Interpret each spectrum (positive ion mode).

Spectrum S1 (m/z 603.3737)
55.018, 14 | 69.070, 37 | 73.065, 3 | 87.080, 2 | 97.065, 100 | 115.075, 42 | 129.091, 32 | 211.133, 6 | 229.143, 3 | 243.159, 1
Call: Formula candidates: C31H55O11+ (87% of fragment height). If right, neutral C31H54O11, [M+H]+. If C31H55O11+: assigned ions: 211.133 C12H19O3+, 129.091 C7H13O2+, 115.075 C6H11O2+, 97.065 C6H9O+, 69.070 C5H9+, 55.018 C3H3O+. RT 8.3 min.

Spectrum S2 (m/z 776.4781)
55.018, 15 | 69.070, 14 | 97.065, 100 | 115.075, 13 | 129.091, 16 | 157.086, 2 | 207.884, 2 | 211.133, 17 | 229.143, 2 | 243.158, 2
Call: By mass alone: 129.091 C7H13O2+, 115.075 C6H11O2+, 97.065 C6H9O+, 69.070 C5H9+, 55.018 C3H3O+. RT 8.7 min.

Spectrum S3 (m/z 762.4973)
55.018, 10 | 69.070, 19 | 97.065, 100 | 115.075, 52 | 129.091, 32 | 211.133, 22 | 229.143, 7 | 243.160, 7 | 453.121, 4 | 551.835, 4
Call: Ion C39H72NO13+, likely [M+NH4]+ of C39H68O13; structure open. RT 8.3 min.
Peak assignments: 243.160: C13H23O4+; 229.143: C12H21O4+; 211.133: C12H19O3+; 129.091: C7H13O2+; 115.075: C6H11O2+; 97.065: C6H9O+; 69.070: C5H9+; 55.018: C3H3O+

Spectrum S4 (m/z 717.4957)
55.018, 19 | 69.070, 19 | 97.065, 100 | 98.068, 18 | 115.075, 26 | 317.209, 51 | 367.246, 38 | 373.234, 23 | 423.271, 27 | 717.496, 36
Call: By mass alone: 115.075 C6H11O2+, 97.065 C6H9O+, 69.070 C5H9+, 55.018 C3H3O+. RT 7.9 min.

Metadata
Source given for the study: environmental samples
Instrument: Q Exactive
This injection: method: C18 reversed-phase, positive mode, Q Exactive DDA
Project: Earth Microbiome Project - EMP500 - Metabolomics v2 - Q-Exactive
